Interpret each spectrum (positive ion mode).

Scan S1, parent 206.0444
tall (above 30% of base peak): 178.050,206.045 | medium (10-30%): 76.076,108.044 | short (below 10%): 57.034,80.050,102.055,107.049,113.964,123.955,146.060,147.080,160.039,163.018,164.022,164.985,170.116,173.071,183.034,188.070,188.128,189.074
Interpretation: Likely formula C10H7NO4 ([M+H]+, ion C10H8NO4+). RT 2.4 min.
Peaks: 108.044: C6H6NO+; 160.039: C9H6NO2+; 178.050: C9H8NO3+; 206.045: C10H8NO4+ (precursor)
Candidates for C10H7NO4 [M+H]+, with the chance of each: xanthurenic acid, O=C(O)c1cc(O)c2cccc(O)c2n1: 0.30; 6-hydroxykynurenic acid, O=C(O)c1cc(=O)c2cc(O)ccc2[nH]1: 0.05; (8-hydroxy-4-oxo-1H-quinolin-2-yl) formate, O=COc1cc(=O)c2cccc(O)c2[nH]1: 0.03; none of these: 0.62

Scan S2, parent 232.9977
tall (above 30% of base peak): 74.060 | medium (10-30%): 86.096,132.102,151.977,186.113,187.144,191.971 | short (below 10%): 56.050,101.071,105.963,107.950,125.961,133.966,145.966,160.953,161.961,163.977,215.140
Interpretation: Reads as inorganic or metal-containing ion. RT 2.4 min.

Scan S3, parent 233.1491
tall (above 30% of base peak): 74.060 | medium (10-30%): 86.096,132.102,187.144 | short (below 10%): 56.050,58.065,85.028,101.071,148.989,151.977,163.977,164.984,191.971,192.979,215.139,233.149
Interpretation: Likely formula C10H20N2O4 ([M+H]+, ion C10H21N2O4+). Class: Carboxylic acids and derivatives. RT 2.4 min.
Peaks: 56.050: C3H6N+; 74.060: C3H8NO+; 86.096: C5H12N+; 132.102: C6H14NO2+; 187.144: C9H19N2O2+; 233.149: C10H21N2O4+ (precursor)
Candidates for C10H20N2O4 [M+H]+, with the chance of each: Threonylleucine, CC(C)CC(NC(=O)C(N)C(C)O)C(=O)O: 0.30; Thr-Ile, CCC(C)C(NC(=O)C(N)C(C)O)C(=O)O: 0.10; none of these: 0.60

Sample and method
Organism or sample type: Pan troglodytes
Instrument: Q Exactive
Sample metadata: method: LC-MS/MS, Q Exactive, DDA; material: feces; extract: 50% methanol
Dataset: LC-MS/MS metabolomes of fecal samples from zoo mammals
